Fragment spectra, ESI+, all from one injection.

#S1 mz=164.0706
91.0544: 30
100.0243: 30
136.0756: 999 [C8H10NO+ loss of CO]
137.0790: 56
164.0705: 255 [C9H10NO2+ precursor]
Result: Composition C9H10NO2+; not identified further. A better scan would help confirm this. It comes off at 3.1 min.
Structure candidates for C9H11NO3 [M+H-H2O]+, most likely first: Tyrosine, NC(Cc1ccc(O)cc1)C(=O)O (0.27); other (0.73)

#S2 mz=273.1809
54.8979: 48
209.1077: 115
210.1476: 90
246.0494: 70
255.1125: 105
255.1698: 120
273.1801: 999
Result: Best ion formula, uncertain: C13H25N2O4+. A better scan would help confirm this. It comes off at 2.4 min.

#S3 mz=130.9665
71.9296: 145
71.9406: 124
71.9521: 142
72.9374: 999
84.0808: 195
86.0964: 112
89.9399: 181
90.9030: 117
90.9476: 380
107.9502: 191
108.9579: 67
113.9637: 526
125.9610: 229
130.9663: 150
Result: Reads as inorganic or metal-containing ion. It comes off at 2.8 min.

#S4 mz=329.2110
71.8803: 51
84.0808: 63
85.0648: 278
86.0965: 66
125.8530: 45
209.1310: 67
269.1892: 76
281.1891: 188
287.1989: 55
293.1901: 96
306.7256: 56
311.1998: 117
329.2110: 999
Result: Losses from the precursor: H2O to 311.1998, 2 H2O to 293.1901, C2H4O2 to 269.1892. Low-mass fragments fit 86.0965 C5H12N+, 85.0648 C5H9O+, 84.0808 C5H10N+. Possible markers: 86.0965 (leucine or isoleucine immonium), 84.0808 (lysine or pipecolate immonium). Formula: undetermined. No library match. It comes off at 2.8 min.

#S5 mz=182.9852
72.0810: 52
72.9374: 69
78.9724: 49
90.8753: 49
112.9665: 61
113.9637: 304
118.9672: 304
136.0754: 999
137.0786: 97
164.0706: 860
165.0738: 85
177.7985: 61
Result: Reads as inorganic or metal-containing ion. A better scan would help confirm this. It comes off at 2.8 min.

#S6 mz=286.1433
69.9923: 26
105.0921: 27
107.0489: 190 [C7H7O+ hydroxybenzyl]
121.0647: 999 [C8H9O+]
138.0914: 259 [C8H12NO+]
160.9458: 24
225.0900: 190 [C15H13O2+ loss of C2H7NO]
226.0944: 36
267.1018: 50
268.1013: 30
286.1427: 200 [C17H20NO3+ precursor]
Result: Likely 3-(4-hydroxyphenyl)-N-[2-(4-hydroxyphenyl)ethyl]propanamide, O=C(CCc1ccc(O)cc1)NCCc1ccc(O)cc1 (C17H19NO3, [M+H]+). It comes off at 3.3 min.
Structure candidates for C17H19NO3 [M+H]+, most likely first: 3-(4-hydroxyphenyl)-N-[2-(4-hydroxyphenyl)ethyl]propanamide, O=C(CCc1ccc(O)cc1)NCCc1ccc(O)cc1 (0.72); other (0.28)

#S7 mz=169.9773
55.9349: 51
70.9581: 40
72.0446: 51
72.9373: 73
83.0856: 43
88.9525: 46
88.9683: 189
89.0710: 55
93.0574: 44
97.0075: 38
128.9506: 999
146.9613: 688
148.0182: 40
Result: Reads as inorganic or metal-containing ion. It comes off at 3.2 min.

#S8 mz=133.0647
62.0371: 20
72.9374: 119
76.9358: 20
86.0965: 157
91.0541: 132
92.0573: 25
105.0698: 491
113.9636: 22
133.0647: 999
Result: Losses from the precursor: CO to 105.0698, C2H2O to 91.0541. Low-mass fragments fit 105.0698 C8H9+, 91.0541 C7H7+, 86.0965 C5H12N+. Possible markers: 91.0541 (benzyl or tropylium), 86.0965 (leucine or isoleucine immonium). Formula: undetermined. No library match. It comes off at 3.3 min.

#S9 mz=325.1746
59.9012: 45
146.0927: 260
180.1022: 322 [C10H14NO2+]
225.1241: 91 [C11H17N2O3+]
254.8757: 52
298.2511: 61
325.1756: 999 [C16H25N2O5+ precursor]
Result: Best ion formula, uncertain: C16H25N2O5+. A better scan would help confirm this. It comes off at 2.5 min.

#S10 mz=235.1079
78.9088: 23
83.0620: 22
147.0917: 131 [C9H11N2+ loss of C3H4O3]
161.1078: 45 [C10H13N2+ loss of C2H2O3]
172.8422: 29
173.0713: 39 [C10H9N2O+ loss of C2H6O2]
176.1421: 25
189.1019: 127 [C11H13N2O+ loss of CH2O2]
191.0812: 737 [C10H11N2O2+ loss of C2H4O]
192.0848: 31
217.0973: 857 [C12H13N2O2+ loss of H2O]
218.0998: 35
235.1076: 999 [C12H15N2O3+ precursor]
Result: Tentatively 4-(2-hydroxyethyl)-6,7-dimethyl-1H-quinoxaline-2,3-dione, Cc1cc2[nH]c(=O)c(=O)n(CCO)c2cc1C (C12H14N2O3, [M+H]+). It comes off at 2.9 min.
Structure candidates for C12H14N2O3 [M+H]+, most likely first: 4-(2-hydroxyethyl)-6,7-dimethyl-1H-quinoxaline-2,3-dione, Cc1cc2[nH]c(=O)c(=O)n(CCO)c2cc1C (0.56); other (0.44)

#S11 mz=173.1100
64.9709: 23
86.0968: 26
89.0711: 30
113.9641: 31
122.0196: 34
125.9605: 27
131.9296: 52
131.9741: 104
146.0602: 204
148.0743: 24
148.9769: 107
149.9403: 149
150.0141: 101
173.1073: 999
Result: Low-mass fragments fit 86.0968 C5H12N+. Formula: undetermined. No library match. It comes off at 2.4 min.

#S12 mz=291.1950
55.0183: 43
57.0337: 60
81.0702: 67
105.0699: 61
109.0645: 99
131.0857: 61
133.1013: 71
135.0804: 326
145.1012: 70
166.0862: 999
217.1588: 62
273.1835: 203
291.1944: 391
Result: Best ion formula, uncertain: C18H27O3+. Some main peaks are unassigned, so the spectrum may be mixed. It comes off at 3.0 min.

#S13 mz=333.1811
65.7897: 25
85.5650: 20
92.5814: 24
100.3944: 20
233.1282: 186 [C13H17N2O2+]
333.1814: 999 [C18H25N2O4+ precursor]
Result: Best ion formula, uncertain: C18H25N2O4+. A better scan would help confirm this. It comes off at 2.6 min.

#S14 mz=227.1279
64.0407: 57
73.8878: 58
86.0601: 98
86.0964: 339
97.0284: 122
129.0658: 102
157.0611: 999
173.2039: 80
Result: Low-mass fragments fit 157.0611 C6H9N2O3+, 97.0284 C5H5O2+, 86.0964 C5H12N+. Possible markers: 86.0964 (leucine or isoleucine immonium). Formula: undetermined. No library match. It comes off at 2.7 min.

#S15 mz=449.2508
120.0545: 11
152.8964: 11
248.9779: 10
330.4005: 11
339.0120: 11
376.0979: 12
409.0528: 12
431.2410: 120 [C23H36NaO6+ loss of H2O]
432.2421: 13
449.2508: 999 [C23H38NaO7+ precursor]
Result: Best ion formula, uncertain: C23H38NaO7+. It comes off at 2.7 min.

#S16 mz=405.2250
53.0346: 19
94.0682: 25
233.1171: 30 [C14H17O3+]
387.2136: 131 [C21H32NaO5+ loss of H2O]
405.2244: 999 [C21H34NaO6+ precursor]
Result: Likely formula C21H34O6 ([M+Na]+, ion C21H34NaO6+). It comes off at 3.1 min.
Structure candidates for C21H34O6 [M+Na]+, most likely first: Stemphyloxin I, CCC(CO)C1C(C)(O)C(=O)C2CC(C)(O)CC(C)C2C1(C)C(=O)C=CO (0.35); Bicycloalternarene B, CC(=CCCC(C)(O)C1CC2=C(CCC(O)C2=O)O1)CCC(O)C(C)(C)O (0.05); other (0.60)

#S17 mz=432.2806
86.9442: 20
87.0442: 33
89.0597: 999 [C4H9O2+]
131.0705: 37
133.0859: 580 [C6H13O3+]
177.1123: 126 [C8H17O4+]
236.1560: 22
270.0070: 22
314.3360: 23
380.6522: 23
415.2528: 52 [C18H39O10+ loss of NH3]
Result: Likely Nonaethylene glycol, OCCOCCOCCOCCOCCOCCOCCOCCOCCO (C18H38O10, [M+NH4]+). It comes off at 2.6 min.
Structure candidates for C18H38O10 [M+NH4]+, most likely first: Nonaethylene glycol, OCCOCCOCCOCCOCCOCCOCCOCCOCCO (0.87); other (0.13)

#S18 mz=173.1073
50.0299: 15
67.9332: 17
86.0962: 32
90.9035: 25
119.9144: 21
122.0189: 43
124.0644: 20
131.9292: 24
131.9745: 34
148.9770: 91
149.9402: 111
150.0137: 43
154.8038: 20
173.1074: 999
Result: Reads as inorganic or metal-containing ion. A better scan would help confirm this. It comes off at 3.0 min.

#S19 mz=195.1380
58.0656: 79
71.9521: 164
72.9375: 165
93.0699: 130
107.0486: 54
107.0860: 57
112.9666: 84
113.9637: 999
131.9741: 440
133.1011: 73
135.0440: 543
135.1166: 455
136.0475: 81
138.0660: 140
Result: Likely formula C12H18O2 ([M+H]+, ion C12H19O2+). Some main peaks are unassigned, so the spectrum may be mixed. It comes off at 2.7 min.

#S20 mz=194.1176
58.0656: 185 [C3H8N+]
71.9405: 19
71.9521: 93
98.0600: 15
107.0491: 19
111.9682: 31
112.9665: 56
124.0759: 17
129.9783: 15
130.9889: 16
135.0439: 680 [C8H7O2+ loss of C3H9N]
136.0472: 23
138.0660: 50
194.1174: 999 [C11H16NO2+ precursor]
Result: Tentatively (4-carboxyphenyl)methyl-trimethylazanium, C[N+](C)(C)Cc1ccc(C(=O)O)cc1 (C11H16NO2, [M]+). It comes off at 3.0 min.
Structure candidates for C11H16NO2 [M]+, most likely first: (4-carboxyphenyl)methyl-trimethylazanium, C[N+](C)(C)Cc1ccc(C(=O)O)cc1 (0.56); (3-carboxyphenyl)methyl-trimethylazanium, C[N+](C)(C)Cc1cccc(C(=O)O)c1 (0.06); other (0.38)

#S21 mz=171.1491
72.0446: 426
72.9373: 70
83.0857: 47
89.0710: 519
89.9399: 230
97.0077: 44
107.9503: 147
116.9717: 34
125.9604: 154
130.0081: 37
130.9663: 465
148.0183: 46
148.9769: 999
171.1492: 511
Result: Best ion formula, uncertain: C9H19N2O+. Some main peaks are unassigned, so the spectrum may be mixed. It comes off at 3.0 min.

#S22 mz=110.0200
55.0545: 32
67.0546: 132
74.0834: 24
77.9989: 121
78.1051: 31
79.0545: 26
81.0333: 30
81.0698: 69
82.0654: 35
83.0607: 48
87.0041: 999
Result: Reads as magnesium adduct ion (MgC2H4N3O+). A better scan would help confirm this. It comes off at 2.5 min.

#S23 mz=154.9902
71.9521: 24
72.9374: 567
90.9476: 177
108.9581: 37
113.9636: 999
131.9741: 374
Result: Reads as inorganic or metal-containing ion. It comes off at 2.4 min.

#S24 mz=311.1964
52.0249: 11
84.0810: 12 [C5H10N+]
115.8572: 13
211.1438: 100 [C11H19N2O2+]
225.1251: 16
225.8329: 14
293.1849: 24 [C16H25N2O3+ loss of H2O]
311.1959: 999 [C16H27N2O4+ precursor]
Result: Likely formula C16H26N2O4 ([M+H]+, ion C16H27N2O4+). A better scan would help confirm this. It comes off at 2.4 min.

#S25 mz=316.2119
84.0812: 319 [C5H10N+]
101.0599: 69 [C5H9O2+]
112.0760: 282 [C6H10NO+]
130.0862: 999 [C6H12NO2+]
316.2128: 438 [C16H30NO5+ precursor]
Result: Likely formula C16H29NO5 ([M+H]+, ion C16H30NO5+). It comes off at 2.8 min.

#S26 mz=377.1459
69.0340: 123 [C4H5O+]
71.0496: 102 [C4H7O+]
92.1184: 67
163.0136: 79
172.0872: 86 [C10H10N3+]
243.0875: 999 [C12H11N4O2+]
377.1457: 837 [C17H21N4O6+ precursor]
Result: Likely Riboflavin, Cc1cc2nc3c(=O)[nH]c(=O)nc-3n(CC(O)C(O)C(O)CO)c2cc1C (C17H20N4O6, [M+H]+). Class: Pteridines and derivatives. It comes off at 2.5 min.
Structure candidates for C17H20N4O6 [M+H]+, most likely first: Riboflavin, Cc1cc2nc3c(=O)[nH]c(=O)nc-3n(CC(O)C(O)C(O)CO)c2cc1C (0.89); other (0.11)

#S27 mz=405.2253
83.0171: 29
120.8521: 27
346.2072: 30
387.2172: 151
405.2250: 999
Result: Best ion formula, uncertain: C21H34NaO6+. A better scan would help confirm this. It comes off at 2.6 min.

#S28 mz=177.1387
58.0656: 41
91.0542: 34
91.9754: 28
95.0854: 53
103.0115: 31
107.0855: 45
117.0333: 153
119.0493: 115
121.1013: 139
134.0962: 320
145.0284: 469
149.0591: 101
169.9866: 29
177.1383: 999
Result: Composition C11H17N2+; not identified further. A better scan would help confirm this. It comes off at 2.8 min.

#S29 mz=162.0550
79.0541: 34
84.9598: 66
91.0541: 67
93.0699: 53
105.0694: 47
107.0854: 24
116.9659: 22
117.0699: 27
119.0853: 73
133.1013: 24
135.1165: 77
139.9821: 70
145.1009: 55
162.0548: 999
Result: Best ion formula, uncertain: C9H8NO2+. A better scan would help confirm this. It comes off at 2.8 min.

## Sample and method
Species: Rattus norvegicus
Instrument: Q Exactive
Preparation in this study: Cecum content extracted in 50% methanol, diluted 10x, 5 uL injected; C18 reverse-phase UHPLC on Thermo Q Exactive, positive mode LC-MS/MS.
Study design: Rat cecum samples from two sites (MI and NY) were profiled by untargeted metabolomics as part of a study mapping gene-microbiome interactions and their effect on the microbiome and metabolome. Samples are run in plates together with blanks, washes and standard mixes.
Setting: site MI
Method: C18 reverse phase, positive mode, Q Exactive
Extract: 50% MeOH
Material: cecum
Data set: CMI - SEED - Cecum Metabolomics
Tags: rat, cecum, SEED, CMI
Repository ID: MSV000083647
